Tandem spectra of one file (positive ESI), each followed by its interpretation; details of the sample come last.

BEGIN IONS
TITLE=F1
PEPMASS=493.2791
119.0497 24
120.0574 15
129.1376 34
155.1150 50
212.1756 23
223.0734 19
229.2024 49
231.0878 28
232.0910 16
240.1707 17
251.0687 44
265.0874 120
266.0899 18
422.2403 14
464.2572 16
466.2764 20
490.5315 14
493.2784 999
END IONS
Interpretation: [M+H]+ of C28H36N4O4; a weak lead is O=C1C2c3cc(ccc3OC2c2ccc(O)cc2)C2CC(O)=NCCCN1CCCCNCCCN2 or something close to it. This scan alone may not settle the call. Estimated probability 0.51. Observed at 147 s.
Candidates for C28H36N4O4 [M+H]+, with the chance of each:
- 34% O=C1C2c3cc(ccc3OC2c2ccc(O)cc2)C2CC(O)=NCCCN1CCCCNCCCN2
- 10% O=C1CC2NCCCNCCCCN(CCCN1)C(=O)C1c3c(cccc32)OC1c1ccc(O)cc1
- 5% O=C1CC2NCCCNCCCCN(CCCN1)C(=O)C=Cc1ccc(O)c(c1)Oc1ccc2cc1
- 51% something else
Peak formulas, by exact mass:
- 493.2784 C28H37N4O4+ (precursor)
- 464.2572 C27H34N3O4+ (CH3N lost)
- 265.0874 C17H13O3+
- 240.1707 C12H22N3O2+
- 231.0878 C11H11N4O2+
- 229.2024 C11H25N4O+
- 212.1756 C11H22N3O+
- 129.1376 C7H17N2+
- 119.0497 C8H7O+

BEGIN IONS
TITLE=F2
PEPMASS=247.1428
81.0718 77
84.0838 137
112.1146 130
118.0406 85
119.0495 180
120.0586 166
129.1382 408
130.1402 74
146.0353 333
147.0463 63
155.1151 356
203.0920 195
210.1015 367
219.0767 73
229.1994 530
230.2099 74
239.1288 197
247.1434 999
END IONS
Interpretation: Ion formula probably C14H19N2O2+. This scan alone may not settle the call. Some main peaks are unassigned, so the spectrum may be mixed. Observed at 150 s.

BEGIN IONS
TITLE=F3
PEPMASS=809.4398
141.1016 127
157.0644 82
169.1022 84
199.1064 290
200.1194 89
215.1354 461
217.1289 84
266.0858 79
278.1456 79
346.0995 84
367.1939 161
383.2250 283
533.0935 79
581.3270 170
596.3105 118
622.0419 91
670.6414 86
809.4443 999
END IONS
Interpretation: Small ions: 169.1022 C13H13+. Observed at 150 s.

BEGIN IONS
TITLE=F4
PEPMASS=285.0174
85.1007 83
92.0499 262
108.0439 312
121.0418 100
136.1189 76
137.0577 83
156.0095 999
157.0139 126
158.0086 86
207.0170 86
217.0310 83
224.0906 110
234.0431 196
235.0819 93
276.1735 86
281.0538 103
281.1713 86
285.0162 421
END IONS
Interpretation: Small ions: 92.0499 C6H6N+. Candidate ion formulas, none certain: C10H9N2O6S+, score 0.27. Observed at 154 s.

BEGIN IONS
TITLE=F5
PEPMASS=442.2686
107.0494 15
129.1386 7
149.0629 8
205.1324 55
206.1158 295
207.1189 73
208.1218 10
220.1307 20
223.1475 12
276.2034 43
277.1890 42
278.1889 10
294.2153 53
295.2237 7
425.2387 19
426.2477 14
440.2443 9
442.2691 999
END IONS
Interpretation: Ion formula probably C25H36N3O4+. This scan alone may not settle the call. Observed at 154 s.

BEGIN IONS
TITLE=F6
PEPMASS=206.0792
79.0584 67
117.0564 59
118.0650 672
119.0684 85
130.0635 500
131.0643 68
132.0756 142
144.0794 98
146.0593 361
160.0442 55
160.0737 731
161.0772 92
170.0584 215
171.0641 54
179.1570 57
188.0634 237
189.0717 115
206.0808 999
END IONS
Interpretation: Likely formula C11H11NO3 ([M+H]+, ion C11H12NO3+). Observed at 154 s.

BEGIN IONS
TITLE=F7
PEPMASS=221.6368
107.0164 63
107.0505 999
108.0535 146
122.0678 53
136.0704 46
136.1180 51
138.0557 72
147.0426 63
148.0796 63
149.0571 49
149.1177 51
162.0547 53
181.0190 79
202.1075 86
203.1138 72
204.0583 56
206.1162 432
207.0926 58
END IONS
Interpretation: Unassigned. Observed at 156 s.

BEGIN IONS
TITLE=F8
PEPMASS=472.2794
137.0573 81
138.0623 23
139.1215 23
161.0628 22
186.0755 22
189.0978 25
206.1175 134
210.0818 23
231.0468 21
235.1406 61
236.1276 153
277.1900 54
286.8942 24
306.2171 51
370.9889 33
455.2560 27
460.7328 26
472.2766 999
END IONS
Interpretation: Ion formula probably C26H38N3O5+. This scan alone may not settle the call. Estimated probability 0.71. Observed at 159 s.
Peak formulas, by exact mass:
- 472.2766 C26H38N3O5+ (precursor)
- 455.2560 C26H35N2O5+ (NH3 lost)
- 306.2171 C17H28N3O2+
- 277.1900 C16H25N2O2+
- 236.1276 C13H18NO3+
- 206.1175 C12H16NO2+
- 186.0755 C8H12NO4+

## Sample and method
Sample origin: Homo sapiens
Mass spectrometer: impact
Study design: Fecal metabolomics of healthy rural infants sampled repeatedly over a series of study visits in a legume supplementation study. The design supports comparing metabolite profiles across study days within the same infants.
Time: day 2
Extract: ethanol-water (9:1)
Method: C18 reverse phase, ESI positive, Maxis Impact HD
Material: feces
Clinical group: healthy
Study: Malawi Legume Study
Accession: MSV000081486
